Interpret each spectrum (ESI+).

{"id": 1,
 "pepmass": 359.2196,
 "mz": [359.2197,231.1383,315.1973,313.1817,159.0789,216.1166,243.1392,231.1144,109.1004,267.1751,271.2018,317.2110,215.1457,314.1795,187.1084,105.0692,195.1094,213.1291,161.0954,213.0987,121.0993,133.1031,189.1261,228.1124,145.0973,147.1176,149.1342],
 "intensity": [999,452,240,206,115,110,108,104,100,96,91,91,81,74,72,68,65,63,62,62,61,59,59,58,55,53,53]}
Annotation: Fragments with one fitting formula: 109.1004 C8H13+, 105.0692 C8H9+. Formula: undetermined. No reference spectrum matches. Elutes at 6.5 min.

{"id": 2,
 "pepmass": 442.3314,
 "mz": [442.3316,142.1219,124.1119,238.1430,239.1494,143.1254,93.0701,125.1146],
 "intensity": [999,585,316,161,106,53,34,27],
 "label": ["","C8H16NO+","C8H14N+","C13H20NO3+","C13H21NO3+•","","C7H9+",""]}
Annotation: Tentative composition C28H44NO3+. Elutes at 6.4 min.

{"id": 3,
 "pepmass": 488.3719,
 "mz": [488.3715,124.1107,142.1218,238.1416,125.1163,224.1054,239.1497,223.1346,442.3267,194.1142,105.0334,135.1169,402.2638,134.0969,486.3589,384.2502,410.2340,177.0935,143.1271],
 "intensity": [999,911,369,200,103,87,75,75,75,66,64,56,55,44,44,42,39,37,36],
 "label": ["precursor","C8H14N+","C8H16NO+","C13H20NO3+","","C15H14NO+","","","","","C7H5O+","C10H15+","C24H36NO4+ loss of C6H14","","","","","",""]}
Annotation: Tentative composition C30H50NO4+. Elutes at 6.3 min.
Possible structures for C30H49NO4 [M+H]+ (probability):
CCC(C)C(CC(=O)CN)C(=O)OC1CCC2(C)C(CCC3C2CCC2(C)C(C(C)=O)CCC32)C1: 0.05
CC(=O)C1CCC2C3CCC4CC(OC(=O)C(CC(=O)C(C)N)C(C)C)CCC4(C)C3CCC12C: 0.04
CC(=O)C1CCC2C3CCC4CC(OC(=O)C(CC(=O)CN)CC(C)C)CCC4(C)C3CCC12C: 0.04
not listed: 0.87

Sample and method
Source given for the study: food metagenome
Instrument: maXis
Study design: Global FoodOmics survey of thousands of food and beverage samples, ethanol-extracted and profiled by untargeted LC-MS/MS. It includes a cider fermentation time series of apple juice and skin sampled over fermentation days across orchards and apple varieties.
Sample metadata: extract: ethanol-water; method: C18 reverse phase, positive ESI, maXis Impact HD; material: food
Study: GFOP - Food - Plate1-26;28
